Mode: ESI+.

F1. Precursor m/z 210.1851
	55.0549:15 "C4H7+"
	67.0546:12 "C5H7+"
	69.0702:21 "C5H9+"
	81.0702:34 "C6H9+"
	83.0856:18 "C6H11+"
	95.0856:61 "C7H11+"
	97.1013:11 "C7H13+"
	109.1012:45 "C8H13+"
	111.0805:11 "C7H11O+ (C6H13N lost)"
	114.0914:16 "C6H12NO+ (C7H12 lost)"
	117.9591:15
	119.0855:16
	119.9571:27
	128.9509:100
	133.1010:15 "C10H13+ (C3H11NO lost)"
	146.9617:48
	147.1171:14 "C11H15+ (C2H9NO lost)"
	151.1480:15 "C11H19+ (C2H5NO lost)"
	169.9775:32
	175.1482:71 "C13H19+ (H2O + NH3 lost)"
	193.1586:44 "C13H21O+ (NH3 lost)"
	210.1852:53 "precursor"
-> Composition C13H24NO+; not identified further. Observed at 7.3 min.

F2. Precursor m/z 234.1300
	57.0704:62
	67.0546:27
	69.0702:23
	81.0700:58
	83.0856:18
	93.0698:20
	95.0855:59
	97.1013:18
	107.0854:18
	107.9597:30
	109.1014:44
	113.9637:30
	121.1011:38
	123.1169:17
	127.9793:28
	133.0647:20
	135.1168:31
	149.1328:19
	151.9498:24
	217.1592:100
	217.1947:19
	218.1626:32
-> Fragments with one fitting formula: 149.1328 C11H17+, 135.1168 C10H15+, 123.1169 C9H15+, 121.1011 C9H13+, 109.1014 C8H13+, 107.0854 C8H11+, 97.1013 C7H13+, 95.0855 C7H11+, 93.0698 C7H9+, 83.0856 C6H11+, 81.0700 C6H9+, 69.0702 C5H9+, 67.0546 C5H7+, 57.0704 C4H9+. No confident formula. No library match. Observed at 7.0 min.

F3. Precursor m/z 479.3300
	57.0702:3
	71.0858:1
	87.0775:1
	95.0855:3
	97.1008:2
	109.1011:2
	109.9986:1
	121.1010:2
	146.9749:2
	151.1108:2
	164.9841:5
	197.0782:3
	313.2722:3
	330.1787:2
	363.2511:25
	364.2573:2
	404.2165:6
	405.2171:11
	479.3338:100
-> Fragments with one fitting formula: 121.1010 C9H13+, 109.1011 C8H13+, 97.1008 C7H13+, 95.0855 C7H11+, 71.0858 C5H11+, 57.0702 C4H9+. No confident formula. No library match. Observed at 7.8 min.

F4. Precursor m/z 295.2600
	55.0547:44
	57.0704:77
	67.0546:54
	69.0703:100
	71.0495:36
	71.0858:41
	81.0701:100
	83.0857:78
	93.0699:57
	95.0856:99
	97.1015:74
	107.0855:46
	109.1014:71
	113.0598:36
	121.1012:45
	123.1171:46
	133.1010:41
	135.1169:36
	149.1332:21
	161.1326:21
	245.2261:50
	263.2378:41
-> Fragments with one fitting formula: 95.0856 C7H11+, 93.0699 C7H9+, 83.0857 C6H11+, 81.0701 C6H9+, 71.0858 C5H11+, 71.0495 C4H7O+, 69.0703 C5H9+, 67.0546 C5H7+, 57.0704 C4H9+, 55.0547 C4H7+. No confident formula. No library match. Observed at 8.4 min.

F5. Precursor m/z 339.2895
	55.0548:27 "C4H7+"
	57.0704:69 "C4H9+"
	67.0546:62 "C5H7+"
	69.0703:67 "C5H9+"
	71.0859:55 "C5H11+"
	75.0266:14
	81.0701:91 "C6H9+"
	83.0857:57 "C6H11+"
	85.1014:17 "C6H13+"
	93.0697:27 "C7H9+"
	95.0855:93 "C7H11+"
	97.1012:47 "C7H13+"
	100.0758:31
	107.0856:43 "C8H11+"
	109.1011:57 "C8H13+"
	121.1012:55 "C9H13+"
	123.1168:16 "C9H15+"
	135.1170:49 "C10H15+"
	149.1327:37 "C11H17+"
	163.1479:14 "C12H19+"
	256.2636:100
	257.2673:48
-> Composition C21H39O3+; not identified further. Class: Glycerolipids. Observed at 7.6 min.

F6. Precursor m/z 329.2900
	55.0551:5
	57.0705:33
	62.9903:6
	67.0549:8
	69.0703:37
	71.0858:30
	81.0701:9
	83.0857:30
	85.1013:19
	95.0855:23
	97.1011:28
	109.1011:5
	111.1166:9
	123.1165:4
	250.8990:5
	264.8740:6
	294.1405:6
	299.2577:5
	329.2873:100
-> Fragments with one fitting formula: 123.1165 C9H15+, 111.1166 C8H15+, 109.1011 C8H13+, 97.1011 C7H13+, 95.0855 C7H11+, 85.1013 C6H13+, 83.0857 C6H11+, 81.0701 C6H9+, 71.0858 C5H11+, 69.0703 C5H9+, 67.0549 C5H7+, 57.0705 C4H9+. Tentative formulas, best first: C17H37N4O2+ 0.09. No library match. Observed at 8.2 min.

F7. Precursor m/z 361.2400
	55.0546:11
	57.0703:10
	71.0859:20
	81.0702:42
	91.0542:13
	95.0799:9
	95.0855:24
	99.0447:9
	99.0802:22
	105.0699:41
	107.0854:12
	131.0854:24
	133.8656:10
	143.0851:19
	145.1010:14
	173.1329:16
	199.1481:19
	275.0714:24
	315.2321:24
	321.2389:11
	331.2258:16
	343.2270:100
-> Fragments with one fitting formula: 173.1329 C13H17+, 145.1010 C11H13+, 143.0851 C11H11+, 131.0854 C10H11+, 107.0854 C8H11+, 105.0699 C8H9+, 99.0447 C5H7O2+, 95.0855 C7H11+, 91.0542 C7H7+, 81.0702 C6H9+, 71.0859 C5H11+, 57.0703 C4H9+, 55.0546 C4H7+. No confident formula. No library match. Observed at 7.5 min.

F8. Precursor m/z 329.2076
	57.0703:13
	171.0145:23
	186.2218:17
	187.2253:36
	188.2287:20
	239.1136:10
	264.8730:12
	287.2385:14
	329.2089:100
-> Composition C19H30NaO3+; not identified further. This ion alone may not settle the call. Observed at 7.4 min.

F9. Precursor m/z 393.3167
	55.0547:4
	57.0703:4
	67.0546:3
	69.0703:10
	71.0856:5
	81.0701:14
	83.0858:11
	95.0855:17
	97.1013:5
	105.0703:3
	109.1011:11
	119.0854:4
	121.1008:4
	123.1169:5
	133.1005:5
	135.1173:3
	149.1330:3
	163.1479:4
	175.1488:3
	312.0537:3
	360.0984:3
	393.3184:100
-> Fragments with one fitting formula: 163.1479 C12H19+, 149.1330 C11H17+, 135.1173 C10H15+, 123.1169 C9H15+, 121.1008 C9H13+, 119.0854 C9H11+, 109.1011 C8H13+, 105.0703 C8H9+, 97.1013 C7H13+, 95.0855 C7H11+, 83.0858 C6H11+, 81.0701 C6H9+, 71.0856 C5H11+, 69.0703 C5H9+, 67.0546 C5H7+, 57.0703 C4H9+, 55.0547 C4H7+. Tentative formulas, best first: C28H41O+ 0.47. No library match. Observed at 9.0 min.

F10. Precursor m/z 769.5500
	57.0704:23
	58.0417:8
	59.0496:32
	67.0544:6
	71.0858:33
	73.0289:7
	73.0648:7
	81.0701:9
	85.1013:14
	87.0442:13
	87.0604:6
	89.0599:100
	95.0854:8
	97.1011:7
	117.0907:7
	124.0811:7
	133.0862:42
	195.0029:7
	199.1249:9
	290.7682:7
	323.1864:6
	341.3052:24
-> Fragments with one fitting formula: 133.0862 C6H13O3+, 97.1011 C7H13+, 95.0854 C7H11+, 89.0599 C4H9O2+, 87.0442 C4H7O2+, 85.1013 C6H13+, 81.0701 C6H9+, 73.0648 C4H9O+, 73.0289 C3H5O2+, 71.0858 C5H11+, 67.0544 C5H7+, 59.0496 C3H7O+, 57.0704 C4H9+. No confident formula. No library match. Observed at 8.7 min.

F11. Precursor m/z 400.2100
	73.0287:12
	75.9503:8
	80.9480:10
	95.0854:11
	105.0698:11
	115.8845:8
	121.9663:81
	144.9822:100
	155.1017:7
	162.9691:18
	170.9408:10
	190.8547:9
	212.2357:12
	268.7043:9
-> Fragments with one fitting formula: 105.0698 C8H9+, 95.0854 C7H11+, 73.0287 C3H5O2+. No confident formula. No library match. Observed at 8.3 min.

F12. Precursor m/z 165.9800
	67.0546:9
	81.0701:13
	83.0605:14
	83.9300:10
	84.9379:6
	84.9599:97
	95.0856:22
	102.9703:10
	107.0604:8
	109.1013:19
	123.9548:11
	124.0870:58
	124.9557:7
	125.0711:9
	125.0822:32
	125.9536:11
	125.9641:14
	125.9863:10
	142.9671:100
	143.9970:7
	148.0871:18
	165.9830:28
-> Likely inorganic or metal-containing ion. A better scan would help confirm this. Observed at 7.8 min.

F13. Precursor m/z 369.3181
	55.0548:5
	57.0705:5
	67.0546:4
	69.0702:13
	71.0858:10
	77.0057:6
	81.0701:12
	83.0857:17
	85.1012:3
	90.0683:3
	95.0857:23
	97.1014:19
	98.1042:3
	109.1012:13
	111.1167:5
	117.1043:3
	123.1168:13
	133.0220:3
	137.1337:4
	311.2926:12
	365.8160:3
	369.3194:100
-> Fragments with one fitting formula: 123.1168 C9H15+, 111.1167 C8H15+, 109.1012 C8H13+, 97.1014 C7H13+, 95.0857 C7H11+, 85.1012 C6H13+, 83.0857 C6H11+, 81.0701 C6H9+, 71.0858 C5H11+, 69.0702 C5H9+, 67.0546 C5H7+, 57.0705 C4H9+, 55.0548 C4H7+. Tentative formulas, best first: C23H45OS+ 0.22. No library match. Observed at 9.0 min.

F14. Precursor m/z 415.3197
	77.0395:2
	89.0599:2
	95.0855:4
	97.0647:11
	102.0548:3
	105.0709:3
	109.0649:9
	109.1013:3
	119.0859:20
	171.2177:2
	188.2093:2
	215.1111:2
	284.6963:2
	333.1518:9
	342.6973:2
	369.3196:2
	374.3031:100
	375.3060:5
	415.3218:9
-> Tentative composition C27H43O3+. Much of the strong signal is not assigned to this ion. Observed at 7.5 min.

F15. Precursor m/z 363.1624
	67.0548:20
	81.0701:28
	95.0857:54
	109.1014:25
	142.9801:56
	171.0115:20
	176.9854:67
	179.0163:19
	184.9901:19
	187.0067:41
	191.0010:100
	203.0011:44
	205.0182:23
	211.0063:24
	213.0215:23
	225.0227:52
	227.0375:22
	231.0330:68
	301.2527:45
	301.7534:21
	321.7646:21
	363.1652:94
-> Fragments with one fitting formula: 109.1014 C8H13+, 95.0857 C7H11+, 81.0701 C6H9+, 67.0548 C5H7+. No confident formula. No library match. Observed at 7.9 min.

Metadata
Sample origin: Mus musculus
Mass spectrometer: Q Exactive
Health: healthy
Treatment: control (no sleep deprivation)
Extract: methanol-water (4:1)
Method: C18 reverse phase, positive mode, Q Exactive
Strain: C57BL/6N
Material: serum
Title: ONR Primary - plasma
